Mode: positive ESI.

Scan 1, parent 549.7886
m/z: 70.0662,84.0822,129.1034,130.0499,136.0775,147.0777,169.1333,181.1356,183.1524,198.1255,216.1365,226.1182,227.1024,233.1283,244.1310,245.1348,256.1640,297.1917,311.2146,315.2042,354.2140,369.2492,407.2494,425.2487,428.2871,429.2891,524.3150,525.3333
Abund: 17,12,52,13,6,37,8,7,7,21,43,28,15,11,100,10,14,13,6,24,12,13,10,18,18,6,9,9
Fragments with one fitting formula: 84.0822 C5H10N+, 70.0662 C4H8N+. Possible markers: 70.0662 (proline immonium). Elutes at 3.7 min.

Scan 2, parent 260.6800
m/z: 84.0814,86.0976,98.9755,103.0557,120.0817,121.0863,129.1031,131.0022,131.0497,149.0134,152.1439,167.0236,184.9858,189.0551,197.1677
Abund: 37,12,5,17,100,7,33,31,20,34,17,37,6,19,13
Not annotated. Elutes at 3.9 min.

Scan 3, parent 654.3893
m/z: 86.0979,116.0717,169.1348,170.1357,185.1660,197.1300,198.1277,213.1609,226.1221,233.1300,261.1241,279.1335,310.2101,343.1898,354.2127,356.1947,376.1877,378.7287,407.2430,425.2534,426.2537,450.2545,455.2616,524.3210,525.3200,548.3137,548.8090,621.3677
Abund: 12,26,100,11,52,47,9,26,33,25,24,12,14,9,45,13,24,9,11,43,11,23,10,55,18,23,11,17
Fragments with one fitting formula: 116.0717 C5H10NO2+, 86.0979 C5H12N+. Elutes at 4.0 min.

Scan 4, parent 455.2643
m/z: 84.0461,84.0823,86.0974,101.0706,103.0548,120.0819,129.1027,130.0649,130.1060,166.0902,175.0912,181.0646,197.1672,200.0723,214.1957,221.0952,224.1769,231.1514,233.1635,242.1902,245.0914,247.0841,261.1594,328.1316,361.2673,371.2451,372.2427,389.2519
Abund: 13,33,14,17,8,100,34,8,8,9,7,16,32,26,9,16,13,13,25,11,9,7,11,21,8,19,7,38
Fragments with one fitting formula: 120.0819 C8H10N+, 101.0706 C4H9N2O+, 86.0974 C5H12N+, 84.0823 C5H10N+, 84.0461 C4H6NO+. Possible markers: 120.0819 (phenylalanine immonium), 84.0823 (lysine or pipecolate immonium). Elutes at 4.3 min.

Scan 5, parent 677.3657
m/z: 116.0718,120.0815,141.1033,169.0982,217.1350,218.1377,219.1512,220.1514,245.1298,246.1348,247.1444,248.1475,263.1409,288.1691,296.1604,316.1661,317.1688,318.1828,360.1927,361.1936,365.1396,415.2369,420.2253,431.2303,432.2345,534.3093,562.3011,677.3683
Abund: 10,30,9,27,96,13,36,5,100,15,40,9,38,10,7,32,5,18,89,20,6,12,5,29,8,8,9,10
[M+H]+ of C36H48N6O7; probably CC(NC(=O)C(NC(=O)C(N)Cc1ccccc1)C(C)C)C(=O)N1CCCC1C(=O)NC(Cc1ccccc1)C(=O)N1CCCC1C(=O)O or a near isomer. Elutes at 4.4 min.
Ranked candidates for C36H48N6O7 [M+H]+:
0.76 CC(NC(=O)C(NC(=O)C(N)Cc1ccccc1)C(C)C)C(=O)N1CCCC1C(=O)NC(Cc1ccccc1)C(=O)N1CCCC1C(=O)O
0.24 something else
Peak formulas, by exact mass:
116.0718 C5H10NO2+
120.0815 C8H10N+
141.1033 C7H13N2O+
169.0982 C8H13N2O2+
217.1350 C13H17N2O+
219.1512 C13H19N2O+
245.1298 C14H17N2O2+
263.1409 C14H19N2O3+
288.1691 C11H22N5O4+
420.2253 C20H30N5O5+
534.3093 C30H40N5O4+
677.3683 precursor

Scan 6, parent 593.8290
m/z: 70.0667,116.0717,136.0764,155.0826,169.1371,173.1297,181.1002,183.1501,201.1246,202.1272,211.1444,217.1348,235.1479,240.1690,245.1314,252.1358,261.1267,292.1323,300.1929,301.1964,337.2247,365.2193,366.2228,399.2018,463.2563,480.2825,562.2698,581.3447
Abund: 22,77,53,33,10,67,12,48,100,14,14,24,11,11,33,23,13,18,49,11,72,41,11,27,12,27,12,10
Fragments with one fitting formula: 116.0717 C5H10NO2+, 70.0667 C4H8N+. Possible markers: 70.0667 (proline immonium). Elutes at 4.8 min.

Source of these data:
Source given for the study: food metagenome
Acquired on: maXis
Material: food
Method: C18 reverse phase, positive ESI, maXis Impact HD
Extract: ethanol-water
Dataset: GFOP - Food - Plate1-26;28
